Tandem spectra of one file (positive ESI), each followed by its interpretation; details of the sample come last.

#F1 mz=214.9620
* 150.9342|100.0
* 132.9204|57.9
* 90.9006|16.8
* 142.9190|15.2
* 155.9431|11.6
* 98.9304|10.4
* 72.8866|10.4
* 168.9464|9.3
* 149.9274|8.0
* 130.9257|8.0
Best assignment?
Likely inorganic or metal-containing ion. (p = 0.80). It comes off at 2.5 min.

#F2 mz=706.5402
* 551.5016|100.0 [C35H67O4+]
* 552.5045|35.4
* 184.0432|31.7
* 537.4814|23.6
* 553.5084|15.7
* 162.0455|14.6
* 563.5001|12.8
* 228.9591|12.3
* 538.4912|8.4
* 109.0597|7.8
Identity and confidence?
[M+H]+ of C38H76NO8P; a weak lead is PE-NMe(16:0/16:0), CCCCCCCCCCCCCCCC(=O)OCC(COP(=O)(O)OCCNC)OC(=O)CCCCCCCCCCCCCCC or something close to it. Class: Glycerophospholipids. (p = 0.64). It comes off at 5.8 min.

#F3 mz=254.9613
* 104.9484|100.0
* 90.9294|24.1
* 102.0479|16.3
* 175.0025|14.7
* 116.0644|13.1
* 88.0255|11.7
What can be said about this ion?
Likely inorganic or metal-containing ion. A better scan would help confirm this. (p = 0.78). It comes off at 5.9 min.

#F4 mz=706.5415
* 551.5004|100.0 [C35H67O4+]
* 552.5023|35.0
* 184.0439|34.9
* 564.5018|18.2 [C35H66NO4+]
* 537.4813|17.3
* 563.4992|16.2
* 228.9621|10.4
* 538.4960|10.4 [C37H64NO+]
* 163.0453|9.2
* 97.0604|8.7
Best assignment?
[M+H]+ of C38H76NO8P; a weak lead is PE-NMe(16:0/16:0), CCCCCCCCCCCCCCCC(=O)OCC(COP(=O)(O)OCCNC)OC(=O)CCCCCCCCCCCCCCC or something close to it. Class: Glycerophospholipids. (p = 0.63). It comes off at 6.2 min.

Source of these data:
Instrument: impact HD
Sample metadata: run type: blank
Title: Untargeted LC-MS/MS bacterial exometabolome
Keywords: Natural products
MassIVE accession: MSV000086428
